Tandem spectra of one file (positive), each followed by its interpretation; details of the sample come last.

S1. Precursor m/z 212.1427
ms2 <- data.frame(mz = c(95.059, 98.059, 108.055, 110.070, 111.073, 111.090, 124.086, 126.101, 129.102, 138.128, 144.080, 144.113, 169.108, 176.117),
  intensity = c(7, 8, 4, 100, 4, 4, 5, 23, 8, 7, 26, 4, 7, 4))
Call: Mass differences fit C5H8 to 144.080. Low-mass fragments fit 138.128 C9H16N+. Eluted at 3.0 min.

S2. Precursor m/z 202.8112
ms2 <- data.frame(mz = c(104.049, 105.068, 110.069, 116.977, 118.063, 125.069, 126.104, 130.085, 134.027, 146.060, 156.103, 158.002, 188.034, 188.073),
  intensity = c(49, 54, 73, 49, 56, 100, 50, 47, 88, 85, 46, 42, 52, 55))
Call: Not annotated. Eluted at 3.4 min.

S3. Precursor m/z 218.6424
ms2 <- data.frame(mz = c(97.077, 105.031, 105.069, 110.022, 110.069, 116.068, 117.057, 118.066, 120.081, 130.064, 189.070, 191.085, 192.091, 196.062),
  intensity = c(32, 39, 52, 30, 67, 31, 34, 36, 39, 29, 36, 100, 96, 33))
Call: Unassigned. Eluted at 3.5 min.

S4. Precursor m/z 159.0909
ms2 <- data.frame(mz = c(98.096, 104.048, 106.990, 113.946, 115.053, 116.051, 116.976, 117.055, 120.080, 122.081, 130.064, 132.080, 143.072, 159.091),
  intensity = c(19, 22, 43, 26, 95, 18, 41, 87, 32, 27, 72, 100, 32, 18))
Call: Ion C10H11N2+, likely [M+H]+ of C10H10N2; structure open. Estimated probability 0.90. Eluted at 1.7 min.
Structure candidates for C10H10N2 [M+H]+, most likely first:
1,5-Naphthalenediamine, Nc1cccc2c(N)cccc12 (0.35)
Nicotyrine, Cn1cccc1-c1cccnc1 (0.08)
something else (0.57)
Peak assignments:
159.091 precursor
132.080 C9H10N+ (loss of HCN)
130.064 C9H8N+ (loss of CH3N)
115.053 C9H7+ (loss of CH4N2)
104.048 C7H6N+ (loss of C3H5N)

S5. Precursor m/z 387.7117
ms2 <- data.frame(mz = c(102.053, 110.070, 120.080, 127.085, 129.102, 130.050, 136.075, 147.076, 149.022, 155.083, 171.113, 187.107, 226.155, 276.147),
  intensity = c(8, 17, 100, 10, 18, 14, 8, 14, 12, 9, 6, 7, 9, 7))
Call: Low-mass fragments fit 102.053 C4H8NO2+. Eluted at 3.1 min.

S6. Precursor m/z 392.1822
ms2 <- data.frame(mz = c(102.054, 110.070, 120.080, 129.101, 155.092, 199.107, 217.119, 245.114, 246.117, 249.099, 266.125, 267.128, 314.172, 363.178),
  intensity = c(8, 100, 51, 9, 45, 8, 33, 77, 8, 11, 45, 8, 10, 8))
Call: Low-mass fragments fit 102.054 C4H8NO2+. Tentative formulas, best first: C16H30N3O6S+, score 0.09. Eluted at 3.6 min.

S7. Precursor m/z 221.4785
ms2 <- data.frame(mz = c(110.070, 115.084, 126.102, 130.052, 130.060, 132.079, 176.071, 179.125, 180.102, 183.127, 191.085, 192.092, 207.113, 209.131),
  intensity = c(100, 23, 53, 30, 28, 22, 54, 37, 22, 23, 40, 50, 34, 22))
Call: Unassigned. Eluted at 3.8 min.

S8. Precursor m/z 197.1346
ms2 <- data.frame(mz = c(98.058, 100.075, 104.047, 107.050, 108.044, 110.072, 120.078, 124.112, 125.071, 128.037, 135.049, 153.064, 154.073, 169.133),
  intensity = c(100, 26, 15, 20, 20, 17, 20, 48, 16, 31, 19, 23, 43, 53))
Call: Unknown. Eluted at 3.4 min.

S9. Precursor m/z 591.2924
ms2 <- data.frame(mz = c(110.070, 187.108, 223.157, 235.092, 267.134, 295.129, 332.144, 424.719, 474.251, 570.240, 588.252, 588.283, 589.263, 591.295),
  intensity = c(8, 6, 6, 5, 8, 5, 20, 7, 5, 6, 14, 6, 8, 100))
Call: Not annotated. Eluted at 2.4 min.

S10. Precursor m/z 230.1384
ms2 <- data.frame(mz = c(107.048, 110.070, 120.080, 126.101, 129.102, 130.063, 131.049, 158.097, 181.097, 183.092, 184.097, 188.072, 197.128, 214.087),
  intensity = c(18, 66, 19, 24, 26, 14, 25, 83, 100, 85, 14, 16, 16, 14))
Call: Unknown. Eluted at 3.8 min.

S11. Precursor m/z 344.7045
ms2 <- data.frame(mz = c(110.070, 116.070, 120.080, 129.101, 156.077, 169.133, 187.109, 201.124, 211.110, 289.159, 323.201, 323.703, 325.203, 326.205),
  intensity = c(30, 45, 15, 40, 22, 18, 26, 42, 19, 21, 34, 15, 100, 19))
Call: Low-mass fragments fit 116.070 C5H10NO2+. Eluted at 3.8 min.

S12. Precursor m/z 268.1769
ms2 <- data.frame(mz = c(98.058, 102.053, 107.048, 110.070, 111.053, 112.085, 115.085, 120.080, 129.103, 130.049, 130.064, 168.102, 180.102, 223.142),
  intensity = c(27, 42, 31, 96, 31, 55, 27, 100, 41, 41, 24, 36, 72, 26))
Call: Low-mass fragments fit 129.103 C6H13N2O+, 115.085 C5H11N2O+. Eluted at 3.2 min.

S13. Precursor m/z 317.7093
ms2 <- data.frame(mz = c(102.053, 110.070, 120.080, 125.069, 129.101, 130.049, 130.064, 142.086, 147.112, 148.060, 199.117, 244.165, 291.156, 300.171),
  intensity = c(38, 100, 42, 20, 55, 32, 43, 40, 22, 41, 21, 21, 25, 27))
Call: Low-mass fragments fit 102.053 C4H8NO2+. Eluted at 2.9 min.

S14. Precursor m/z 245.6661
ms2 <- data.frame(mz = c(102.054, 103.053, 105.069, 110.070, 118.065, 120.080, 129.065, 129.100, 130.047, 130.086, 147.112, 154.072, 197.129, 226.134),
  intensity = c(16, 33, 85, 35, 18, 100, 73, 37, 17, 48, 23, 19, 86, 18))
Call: Not annotated. Eluted at 3.2 min.

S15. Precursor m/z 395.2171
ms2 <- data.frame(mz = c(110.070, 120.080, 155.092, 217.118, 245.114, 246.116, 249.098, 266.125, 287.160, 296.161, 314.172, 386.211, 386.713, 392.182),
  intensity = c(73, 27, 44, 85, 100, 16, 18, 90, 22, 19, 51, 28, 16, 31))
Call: No annotation. Eluted at 3.7 min.

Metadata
Organism: Photorhabdus or Xenorhabdus
MS platform: impact
Preparation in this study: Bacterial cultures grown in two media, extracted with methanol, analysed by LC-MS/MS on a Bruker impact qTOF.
Method: Bruker impact qTOF LC-MS/MS
Extract: methanol
Material: bacterial culture extract
Project: PhotoXeno Thai screen
Tags: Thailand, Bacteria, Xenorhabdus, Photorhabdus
